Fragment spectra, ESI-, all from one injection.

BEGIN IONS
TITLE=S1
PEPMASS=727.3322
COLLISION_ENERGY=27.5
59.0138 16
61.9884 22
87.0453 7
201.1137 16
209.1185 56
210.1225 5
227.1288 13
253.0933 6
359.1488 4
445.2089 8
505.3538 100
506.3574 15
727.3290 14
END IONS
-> Fragments with one fitting formula: 87.0453 C4H7O2-, 59.0138 C2H3O2-. Formula: undetermined. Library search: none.

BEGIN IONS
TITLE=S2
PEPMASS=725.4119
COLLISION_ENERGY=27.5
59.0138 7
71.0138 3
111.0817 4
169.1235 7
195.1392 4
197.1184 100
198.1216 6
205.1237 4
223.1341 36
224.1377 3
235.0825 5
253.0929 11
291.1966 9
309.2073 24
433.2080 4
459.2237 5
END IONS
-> Ion formula probably C38H61O13-. Estimated probability 0.51.
Peaks:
- 459.2237: C22H35O10-
- 309.2073: C18H29O4-
- 291.1966: C18H27O3-
- 253.0929: C9H17O8-
- 235.0825: C9H15O7-
- 223.1341: C13H19O3-
- 197.1184: C11H17O3-
- 195.1392: C12H19O2-
- 169.1235: C10H17O2-
- 59.0138: C2H3O2-

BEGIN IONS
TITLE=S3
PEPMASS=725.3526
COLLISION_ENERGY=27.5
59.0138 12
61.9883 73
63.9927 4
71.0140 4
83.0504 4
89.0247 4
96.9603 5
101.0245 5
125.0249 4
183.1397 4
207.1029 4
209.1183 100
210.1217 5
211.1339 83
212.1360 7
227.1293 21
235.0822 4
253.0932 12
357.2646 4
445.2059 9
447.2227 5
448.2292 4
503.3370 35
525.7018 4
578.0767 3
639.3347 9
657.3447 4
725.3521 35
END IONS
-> Ion formula probably C34H58ClO14-. Estimated probability 0.51.
Peaks:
- 725.3521: C34H58ClO14- precursor
- 357.2646: C20H37O5-
- 253.0932: C9H17O8-
- 235.0822: C9H15O7-
- 227.1293: C12H19O4-
- 211.1339: C12H19O3-
- 209.1183: C12H17O3-
- 207.1029: C12H15O3-
- 183.1397: C11H19O2-
- 101.0245: C4H5O3-
- 89.0247: C3H5O3-
- 71.0140: C3H3O2-
- 59.0138: C2H3O2-

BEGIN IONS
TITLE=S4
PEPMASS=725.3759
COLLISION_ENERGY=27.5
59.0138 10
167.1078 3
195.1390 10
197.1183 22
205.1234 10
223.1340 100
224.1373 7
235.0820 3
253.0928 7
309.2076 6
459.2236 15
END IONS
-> Formula candidates: C37H57O14- (score 0.85, explains 89%). If C37H57O14-: peaks explained: 459.2236 C22H35O10-, 309.2076 C18H29O4-, 253.0928 C9H17O8-, 223.1340 C13H19O3-, 205.1234 C13H17O2-, 197.1183 C11H17O3-, 195.1390 C12H19O2-, 59.0138 C2H3O2-. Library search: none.

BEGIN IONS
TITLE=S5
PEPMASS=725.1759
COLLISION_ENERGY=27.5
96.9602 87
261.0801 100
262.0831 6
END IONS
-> Formula candidates: C32H37O17S- (score 0.16, explains 100%). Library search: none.

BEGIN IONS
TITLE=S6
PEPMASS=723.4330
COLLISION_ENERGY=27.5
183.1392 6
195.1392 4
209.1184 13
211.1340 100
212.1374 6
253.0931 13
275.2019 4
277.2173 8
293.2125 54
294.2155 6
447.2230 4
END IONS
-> Formula candidates: C39H63O12- (score 0.87, explains 87%). If C39H63O12-: assigned ions: 293.2125 C18H29O3-, 277.2173 C18H29O2-, 275.2019 C18H27O2-, 253.0931 C9H17O8-, 211.1340 C12H19O3-, 209.1184 C12H17O3-, 183.1392 C11H19O2-. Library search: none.

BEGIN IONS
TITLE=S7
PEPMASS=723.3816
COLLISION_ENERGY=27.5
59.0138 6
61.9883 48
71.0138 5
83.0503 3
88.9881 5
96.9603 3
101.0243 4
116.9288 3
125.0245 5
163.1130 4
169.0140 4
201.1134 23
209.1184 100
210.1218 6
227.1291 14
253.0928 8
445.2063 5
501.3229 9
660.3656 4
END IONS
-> Ion formula probably C34H59O16-. Estimated probability 0.75.
Peaks:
- 253.0928: C9H17O8-
- 227.1291: C12H19O4-
- 209.1184: C12H17O3-
- 201.1134: C10H17O4-
- 163.1130: C11H15O-
- 125.0245: C6H5O3-
- 101.0243: C4H5O3-
- 88.9881: C2HO4-
- 71.0138: C3H3O2-
- 59.0138: C2H3O2-

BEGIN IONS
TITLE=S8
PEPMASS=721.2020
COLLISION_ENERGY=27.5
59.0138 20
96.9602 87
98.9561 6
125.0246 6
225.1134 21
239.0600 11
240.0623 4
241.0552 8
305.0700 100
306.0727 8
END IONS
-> Fragments with one fitting formula: 125.0246 C6H5O3-, 59.0138 C2H3O2-. Formula: undetermined. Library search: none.

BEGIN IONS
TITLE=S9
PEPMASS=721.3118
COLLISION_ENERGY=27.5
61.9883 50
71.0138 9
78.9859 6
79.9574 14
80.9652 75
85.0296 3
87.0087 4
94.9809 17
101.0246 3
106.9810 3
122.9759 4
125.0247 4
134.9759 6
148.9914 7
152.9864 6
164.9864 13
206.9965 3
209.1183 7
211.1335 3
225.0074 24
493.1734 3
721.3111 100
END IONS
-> Fragments with one fitting formula: 125.0247 C6H5O3-, 87.0087 C3H3O3-, 71.0138 C3H3O2-. Formula candidates: C38H49N4O6S2- (score 0.12, explains 100%). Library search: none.

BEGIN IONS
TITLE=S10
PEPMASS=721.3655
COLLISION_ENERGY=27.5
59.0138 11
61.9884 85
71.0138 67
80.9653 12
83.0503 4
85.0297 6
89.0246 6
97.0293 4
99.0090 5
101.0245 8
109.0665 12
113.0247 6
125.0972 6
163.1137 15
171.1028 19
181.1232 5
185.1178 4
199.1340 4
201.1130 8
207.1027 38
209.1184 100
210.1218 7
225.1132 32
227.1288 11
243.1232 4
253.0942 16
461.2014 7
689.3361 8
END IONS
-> Fragments with one fitting formula: 171.1028 C9H15O3-, 125.0972 C8H13O-, 113.0247 C5H5O3-, 109.0665 C7H9O-, 101.0245 C4H5O3-, 89.0246 C3H5O3-, 85.0297 C4H5O2-, 71.0138 C3H3O2-, 59.0138 C2H3O2-. Formula: undetermined. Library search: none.

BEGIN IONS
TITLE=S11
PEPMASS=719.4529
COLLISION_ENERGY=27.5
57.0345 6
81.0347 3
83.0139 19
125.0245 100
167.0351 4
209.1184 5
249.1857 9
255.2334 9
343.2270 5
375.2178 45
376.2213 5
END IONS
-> Fragments with one fitting formula: 125.0245 C6H5O3-, 83.0139 C4H3O2-, 57.0345 C3H5O-. Formula: undetermined. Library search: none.

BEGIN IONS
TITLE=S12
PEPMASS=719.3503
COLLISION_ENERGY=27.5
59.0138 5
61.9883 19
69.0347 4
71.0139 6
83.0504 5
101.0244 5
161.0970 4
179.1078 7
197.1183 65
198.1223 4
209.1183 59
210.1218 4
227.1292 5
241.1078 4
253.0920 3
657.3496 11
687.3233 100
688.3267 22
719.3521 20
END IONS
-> Ion formula probably C34H55O16-. Estimated probability 0.59.
Peaks:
- 719.3521: C34H55O16- precursor
- 687.3233: C33H51O15- loss of CH4O
- 657.3496: C33H53O13- loss of CH2O3
- 241.1078: C12H17O5-
- 227.1292: C12H19O4-
- 209.1183: C12H17O3-
- 197.1183: C11H17O3-
- 179.1078: C11H15O2-
- 101.0244: C4H5O3-
- 83.0504: C5H7O-
- 71.0139: C3H3O2-
- 69.0347: C4H5O-
- 59.0138: C2H3O2-

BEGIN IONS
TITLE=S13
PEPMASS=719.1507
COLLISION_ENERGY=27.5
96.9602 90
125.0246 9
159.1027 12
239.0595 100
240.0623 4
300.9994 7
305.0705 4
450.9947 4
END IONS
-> Fragments with one fitting formula: 159.1027 C8H15O3-, 125.0246 C6H5O3-. Formula candidates: C29H35O19S- (score 0.15, explains 94%). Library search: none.

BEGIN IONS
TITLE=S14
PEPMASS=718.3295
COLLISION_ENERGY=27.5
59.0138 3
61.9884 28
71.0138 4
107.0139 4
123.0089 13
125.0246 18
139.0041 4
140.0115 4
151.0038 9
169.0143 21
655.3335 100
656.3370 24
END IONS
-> Fragments with one fitting formula: 169.0143 C7H5O5-, 125.0246 C6H5O3-. Formula: undetermined. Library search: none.

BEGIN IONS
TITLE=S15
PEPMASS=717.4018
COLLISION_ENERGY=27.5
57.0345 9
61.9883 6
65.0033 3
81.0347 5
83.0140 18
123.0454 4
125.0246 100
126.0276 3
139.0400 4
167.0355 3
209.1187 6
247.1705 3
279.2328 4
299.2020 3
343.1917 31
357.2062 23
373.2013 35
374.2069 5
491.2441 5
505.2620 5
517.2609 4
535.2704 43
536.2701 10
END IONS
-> Fragments with one fitting formula: 125.0246 C6H5O3-, 83.0140 C4H3O2-, 81.0347 C5H5O-, 57.0345 C3H5O-. Formula: undetermined. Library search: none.

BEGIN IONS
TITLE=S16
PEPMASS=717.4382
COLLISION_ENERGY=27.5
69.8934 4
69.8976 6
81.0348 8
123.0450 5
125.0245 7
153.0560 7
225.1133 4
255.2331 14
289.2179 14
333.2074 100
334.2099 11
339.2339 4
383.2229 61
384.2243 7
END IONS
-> Fragments with one fitting formula: 153.0560 C8H9O3-, 125.0245 C6H5O3-, 123.0450 C7H7O2-, 81.0348 C5H5O-. Formula: undetermined. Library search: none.

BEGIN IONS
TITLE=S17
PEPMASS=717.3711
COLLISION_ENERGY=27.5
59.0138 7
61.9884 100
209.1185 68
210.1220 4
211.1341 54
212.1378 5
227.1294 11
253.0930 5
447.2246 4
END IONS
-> Fragments with one fitting formula: 59.0138 C2H3O2-. Formula candidates: C36H53N4O11- (score 0.12, explains 96%). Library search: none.

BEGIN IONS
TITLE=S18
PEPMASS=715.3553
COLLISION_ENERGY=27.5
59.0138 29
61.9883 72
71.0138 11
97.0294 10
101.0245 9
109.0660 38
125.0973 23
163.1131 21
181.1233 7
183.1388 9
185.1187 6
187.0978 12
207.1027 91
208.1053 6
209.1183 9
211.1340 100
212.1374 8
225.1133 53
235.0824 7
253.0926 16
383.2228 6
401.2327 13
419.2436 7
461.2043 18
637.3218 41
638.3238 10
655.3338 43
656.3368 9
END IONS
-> Neutral losses: C2H4O2 to 655.3338. Fragments with one fitting formula: 163.1131 C11H15O-, 125.0973 C8H13O-, 109.0660 C7H9O-, 101.0245 C4H5O3-, 97.0294 C5H5O2-, 71.0138 C3H3O2-, 59.0138 C2H3O2-. Formula: undetermined. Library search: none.

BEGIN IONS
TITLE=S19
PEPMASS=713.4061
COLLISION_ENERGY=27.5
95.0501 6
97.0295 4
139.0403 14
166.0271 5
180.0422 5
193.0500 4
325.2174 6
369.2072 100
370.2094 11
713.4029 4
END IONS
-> Fragments with one fitting formula: 139.0403 C7H7O3-, 95.0501 C6H7O-. Formula: undetermined. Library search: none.

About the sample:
Organism listed for the study: Syzygium hancei
Acquired on: Q Exactive
Dataset: Reference metabolome of Syzygium hancei, several tissues, redundant spectra removed
